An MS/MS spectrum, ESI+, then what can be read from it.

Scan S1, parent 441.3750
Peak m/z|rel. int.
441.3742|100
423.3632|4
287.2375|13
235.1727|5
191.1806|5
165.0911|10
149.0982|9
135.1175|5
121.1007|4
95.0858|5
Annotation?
Losses from the precursor: H2O to 423.3632. The ion is C30H49O2+. This scan alone may not settle the call. Confidence 0.93. Elutes at 9.4 min.
Structure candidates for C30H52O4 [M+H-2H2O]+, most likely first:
  CC1=CCC2C(CCC2(C)O)C(C)(C)C1CCC1C(C)(O)CCC2OC(C)(C)C(O)CCC21C, p=0.16
  something else, p=0.84

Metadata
Species: Homo sapiens
Mass spectrometer: maXis
Study design: Untargeted LC-MS/MS metabolomics of human fecal samples extracted with methanol.
Preparation in this study: Standard methanol extraction of feces; C18 reversed-phase UHPLC; Bruker maXis Impact Q-TOF, positive mode LC-MS/MS.
Sample: method: C18 RP-UHPLC, positive mode, maXis Impact; material: feces; extract: methanol
Data set: DDW fecal samples
